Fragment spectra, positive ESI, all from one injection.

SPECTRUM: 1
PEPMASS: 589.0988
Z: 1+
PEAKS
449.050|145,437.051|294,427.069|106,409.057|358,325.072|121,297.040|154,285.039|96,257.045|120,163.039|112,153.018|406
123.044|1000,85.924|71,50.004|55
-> Candidate ion formulas, none certain: C30H21O13+, score 0.90. Under C30H21O13+: main product ions: 449.050 C23H13O10+, 437.051 C22H13O10+, 409.057 C21H13O9+, 325.072 C18H13O6+, 297.040 C16H9O6+, 285.039 C15H9O6+, 257.045 C14H9O5+, 163.039 C9H7O3+, 153.018 C7H5O4+, 123.044 C7H7O2+. RT 6.4 min.

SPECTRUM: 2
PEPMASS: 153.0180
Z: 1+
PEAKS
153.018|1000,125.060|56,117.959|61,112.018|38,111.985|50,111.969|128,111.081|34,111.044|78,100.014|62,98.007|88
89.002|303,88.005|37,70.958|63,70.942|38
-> Mass differences fit CH2O2 + H2O to 89.002. RT 6.9 min.

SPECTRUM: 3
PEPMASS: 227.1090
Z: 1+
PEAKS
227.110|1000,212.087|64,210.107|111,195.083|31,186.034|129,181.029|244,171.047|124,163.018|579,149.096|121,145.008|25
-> Mass differences fit C4H8 to 171.047. RT 7.4 min.

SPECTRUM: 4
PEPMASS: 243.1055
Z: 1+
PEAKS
243.106|323 C12H19O3S+ precursor,226.082|52,211.079|1000 C11H15O2S+ loss of CH4O,187.042|83 C8H11O3S+ loss of C4H8,155.016|183 C7H7O2S+ loss of C5H12O,149.096|103 C10H13O+ loss of C2H6O2S,127.021|70 C6H7OS+,57.070|447 C4H9+
-> Ion formula probably C12H19O3S+. RT 9.5 min.

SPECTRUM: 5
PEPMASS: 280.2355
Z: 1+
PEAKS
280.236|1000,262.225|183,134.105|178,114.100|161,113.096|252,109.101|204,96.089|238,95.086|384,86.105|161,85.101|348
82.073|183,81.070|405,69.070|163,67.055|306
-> Ion formula C18H31O2+; adduct and structure open. Likely class: Fatty Acyls. What was isolated is the M+1 isotope of that ion. RT 9.8 min.

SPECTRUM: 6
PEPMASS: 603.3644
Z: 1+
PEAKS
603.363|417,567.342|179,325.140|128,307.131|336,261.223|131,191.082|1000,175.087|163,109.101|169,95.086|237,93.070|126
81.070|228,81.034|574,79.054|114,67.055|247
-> Mass differences fit 2 H2O to 567.342. RT 10.1 min.

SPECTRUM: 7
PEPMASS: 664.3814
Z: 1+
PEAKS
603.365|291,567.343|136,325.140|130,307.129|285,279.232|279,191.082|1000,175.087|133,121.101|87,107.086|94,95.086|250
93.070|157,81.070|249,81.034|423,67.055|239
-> Candidate ion formulas, none certain: C34H54N3O10+, score 0.44. RT 10.3 min.

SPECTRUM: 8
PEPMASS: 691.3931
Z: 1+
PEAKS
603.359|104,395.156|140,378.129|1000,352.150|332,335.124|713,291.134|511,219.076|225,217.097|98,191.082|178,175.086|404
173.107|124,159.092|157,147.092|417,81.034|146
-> No confident match or formula. RT 10.5 min.

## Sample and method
Species: Roseburia inulinivorans
Instrument: Q Exactive
Preparation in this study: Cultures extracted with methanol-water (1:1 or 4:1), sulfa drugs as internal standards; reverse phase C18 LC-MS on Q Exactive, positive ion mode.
Sample: medium: PBS 1x enriched with chemical compounds; extract: methanol-water 4:1; method: reverse phase C18, positive mode, Q Exactive; setting: anaerobic; time: 120 h; material: bacterial culture
Project: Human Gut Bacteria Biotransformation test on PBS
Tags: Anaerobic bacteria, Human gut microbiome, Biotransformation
